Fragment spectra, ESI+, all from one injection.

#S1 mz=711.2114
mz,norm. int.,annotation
152.008,5,
217.071,5,C9H13O6+
320.827,6,
333.131,5,
338.098,4,
345.107,4,
351.152,5,
365.142,7,
411.055,5,
429.138,5,
470.171,5,
493.837,5,
504.559,4,
520.158,4,
531.168,5,
549.159,45,
550.161,18,
564.949,4,
607.162,4,
625.403,5,
654.588,4,
711.212,100,precursor
Assignment: Ion formula probably C30H40NaO18+. (p = 0.82). RT 2.6 min.
Possible structures for C30H40O18 [M+Na]+ (probability): 11% C=CC1C(OC2OC(CO)C(O)C(O)C2O)OC=C(C(=O)O)C1CCOC(=O)c1ccc(OC2OC(CO)C(O)C(O)C2O)c(OC)c1 | 89% none of these

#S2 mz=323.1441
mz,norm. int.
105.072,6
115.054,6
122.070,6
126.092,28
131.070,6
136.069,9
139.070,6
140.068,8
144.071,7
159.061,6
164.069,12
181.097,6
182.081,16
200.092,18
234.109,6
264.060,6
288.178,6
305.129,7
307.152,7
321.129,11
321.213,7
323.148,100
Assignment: By mass alone: 131.070 C6H11O3+, 126.092 C7H12NO+, 115.054 C9H7+. Formula candidates: C12H23N2O8+ (score 0.09, explains 46%). RT 2.7 min.

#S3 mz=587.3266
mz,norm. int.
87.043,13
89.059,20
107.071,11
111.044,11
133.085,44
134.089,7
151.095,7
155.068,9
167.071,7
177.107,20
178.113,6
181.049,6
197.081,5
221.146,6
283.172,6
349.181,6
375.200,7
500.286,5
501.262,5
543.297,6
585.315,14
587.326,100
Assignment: Ion formula probably C26H51O14+. Another ion of the same compound would help confirm this. RT 2.7 min.

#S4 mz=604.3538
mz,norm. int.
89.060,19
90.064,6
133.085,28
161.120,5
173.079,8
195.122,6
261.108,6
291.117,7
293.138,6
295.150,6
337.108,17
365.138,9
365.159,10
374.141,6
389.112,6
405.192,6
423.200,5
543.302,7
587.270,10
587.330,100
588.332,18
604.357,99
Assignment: Composition C26H54NO14+; not identified further. This scan alone may not settle the call. RT 2.7 min.

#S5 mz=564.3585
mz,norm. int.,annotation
87.042,5,
89.059,30,C4H9O2+ (piece *CCOCCO)
133.063,6,
133.086,35,C6H13O3+ (piece *CCOCCOCCO)
175.074,7,C11H11O2+
177.111,17,C8H17O4+ (piece *CCOCCOCCOCCO)
221.143,5,
249.104,5,
251.124,6,
266.153,5,C18H20NO+
283.182,3,
309.198,4,
337.104,18,
365.116,5,
503.327,5,
513.224,4,
547.276,5,
547.332,100,C24H51O13+ (NH3 lost)
548.331,19,
549.341,8,
551.926,6,
564.358,98,precursor
Assignment: [M+NH4]+ of C24H50O13, probably dodecaethylene glycol, OCCOCCOCCOCCOCCOCCOCCOCCOCCOCCOCCOCCO. This scan alone may not settle the call. (p = 0.78). RT 2.7 min.
Possible structures for C24H50O13 [M+NH4]+ (probability): 78% dodecaethylene glycol, OCCOCCOCCOCCOCCOCCOCCOCCOCCOCCOCCOCCO | 22% none of these

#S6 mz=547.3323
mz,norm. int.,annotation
89.059,63,C4H9O2+ (piece *CCOCCO)
91.064,7,
117.090,9,C6H13O2+
128.071,6,
133.085,100,C6H13O3+ (piece *CCOCCOCCO)
134.087,14,
173.086,6,
176.099,7,
177.112,37,C8H17O4+ (piece *CCOCCOCCOCCO)
178.118,7,
221.136,14,
233.074,11,
265.163,8,
269.157,6,
273.119,6,
283.172,8,
337.107,83,
338.115,11,
353.211,10,
459.283,6,
523.643,6,
547.334,96,precursor
Assignment: [M+H]+ of C24H50O13, probably dodecaethylene glycol, OCCOCCOCCOCCOCCOCCOCCOCCOCCOCCOCCOCCO. This scan alone may not settle the call. (p = 0.74). RT 2.7 min.
Possible structures for C24H50O13 [M+H]+ (probability): 74% dodecaethylene glycol, OCCOCCOCCOCCOCCOCCOCCOCCOCCOCCOCCOCCO | 11% OCCOCCOCCOCCOCCOCCCCOCCOCCOCCOCCOCCOO | 4% COC(COCCOCCOCCOCCOCCOCCOCCOCCOCCOCCO)OC | 11% none of these

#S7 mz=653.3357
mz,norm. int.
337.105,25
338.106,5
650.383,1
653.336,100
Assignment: Likely formula C28H54O15 ([M+Na]+, ion C28H54NaO15+). Another ion of the same compound would help confirm this. (p = 0.73). RT 2.8 min.

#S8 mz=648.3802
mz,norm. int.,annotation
83.052,2,
89.062,6,
91.071,2,
133.087,12,
149.061,2,
175.102,3,
177.116,4,
181.050,19,C9H9O4+
239.156,3,
247.094,3,
287.152,3,
335.151,4,
337.062,5,C8H17O14+
337.105,100,C20H17O5+
338.109,22,
365.136,2,
414.508,2,
569.682,2,
574.208,2,
631.352,27,C28H55O15+ (NH3 lost)
632.356,13,
648.379,35,precursor
Assignment: Ion formula probably C28H58NO15+. This scan alone may not settle the call. (p = 0.72). RT 2.8 min.

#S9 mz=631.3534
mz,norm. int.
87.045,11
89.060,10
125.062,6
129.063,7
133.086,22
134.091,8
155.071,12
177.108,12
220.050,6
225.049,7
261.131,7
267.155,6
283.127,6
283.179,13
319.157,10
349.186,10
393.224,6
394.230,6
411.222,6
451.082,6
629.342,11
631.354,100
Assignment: Ion formula probably C28H55O15+. This scan alone may not settle the call. RT 2.8 min.

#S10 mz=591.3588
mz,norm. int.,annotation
89.060,50,C4H9O2+ (piece *CCOCCO)
130.088,5,
131.073,9,
133.085,68,C6H13O3+ (piece *CCOCCOCCO)
134.087,5,
175.094,6,
177.111,28,C8H17O4+ (piece *CCOCCOCCOCCO)
221.136,17,
222.159,5,
231.089,5,
237.131,6,
265.163,9,C12H25O6+ (piece *CCOCCOCCOCCOCCOCCO)
279.114,6,
281.136,6,
309.190,18,C14H29O7+ (piece *CCOCCOCCOCCOCCOCCOCCO)
313.091,5,C14H17O8+
337.073,8,
337.110,13,
353.213,8,
503.334,5,
589.255,8,
591.358,100,precursor
Assignment: [M+H]+ of C26H54O14, probably HO-PEG13-OH, OCCOCCOCCOCCOCCOCCOCCOCCOCCOCCOCCOCCOCCO. Class: Organooxygen compounds. (p = 0.83). RT 2.8 min.
Possible structures for C26H54O14 [M+H]+ (probability): 83% HO-PEG13-OH, OCCOCCOCCOCCOCCOCCOCCOCCOCCOCCOCCOCCOCCO | 17% none of these

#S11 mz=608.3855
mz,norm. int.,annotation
89.060,43,C4H9O2+
133.088,38,
177.111,27,C8H17O4+
178.115,6,
221.143,7,
265.162,7,
267.156,85,
268.162,19,
272.109,5,
293.135,8,
302.337,5,
337.101,5,
365.135,15,
366.138,6,
474.124,4,
519.161,4,
527.514,5,
591.359,44,C26H55O14+ (NH3 lost)
592.360,8,
605.213,4,
605.255,6,
608.382,100,precursor
Assignment: Ion formula probably C26H58NO14+. This scan alone may not settle the call. (p = 0.81). RT 2.8 min.

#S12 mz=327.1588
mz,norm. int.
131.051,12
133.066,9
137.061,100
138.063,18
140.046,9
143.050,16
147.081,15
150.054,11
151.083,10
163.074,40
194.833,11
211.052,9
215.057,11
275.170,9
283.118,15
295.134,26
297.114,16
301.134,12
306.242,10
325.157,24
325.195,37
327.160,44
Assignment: Composition C20H23O4+; not identified further. RT 2.8 min.

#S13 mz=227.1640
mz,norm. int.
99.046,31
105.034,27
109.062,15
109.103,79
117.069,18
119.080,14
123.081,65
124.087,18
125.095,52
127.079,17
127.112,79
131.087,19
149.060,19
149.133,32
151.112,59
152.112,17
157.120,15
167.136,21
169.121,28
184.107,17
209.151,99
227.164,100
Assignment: Composition C13H23O3+; not identified further. RT 2.8 min.

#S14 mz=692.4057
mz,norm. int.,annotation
87.044,6,C4H7O2+
89.058,13,
99.045,4,
131.070,5,C6H11O3+
133.086,33,C6H13O3+
155.070,14,C8H11O3+
156.070,4,
177.113,11,
217.104,4,
267.155,3,
283.170,7,C19H23O2+
351.184,4,
381.218,3,
463.138,3,
508.697,3,
535.165,3,
547.231,4,
552.162,4,
675.375,36,C30H59O16+ (NH3 lost)
676.383,12,
682.785,3,
692.404,100,precursor
Assignment: Likely formula C30H58O16 ([M+NH4]+, ion C30H62NO16+). This scan alone may not settle the call. (p = 0.86). RT 2.8 min.
Possible structures for C30H58O16 [M+NH4]+ (probability): 7% OCCOCCOCCOCCOCCOCCOC1COC2C(OCCOCCOCCOCCOCCOCCO)COC12 (in silico) | 3% O=C(O)CCCCC(=O)OCCOCCOCCOCCOCCOCCOCCOCCOCCOCCOCCOCCO | 3% O=C(CCCCC(=O)OCCOCCOCCOCCOCCOCCO)OCCOCCOCCOCCOCCOCCO (in silico) | 87% none of these

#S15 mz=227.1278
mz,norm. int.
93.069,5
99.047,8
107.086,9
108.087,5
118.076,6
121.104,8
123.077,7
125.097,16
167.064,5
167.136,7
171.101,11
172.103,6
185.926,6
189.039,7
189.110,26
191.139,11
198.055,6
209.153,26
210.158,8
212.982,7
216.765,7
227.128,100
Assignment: Ion formula probably C12H19O4+. RT 2.9 min.

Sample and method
Organism: Homo sapiens
MS platform: maXis
Material: feces
Dataset: Danone fermentation study
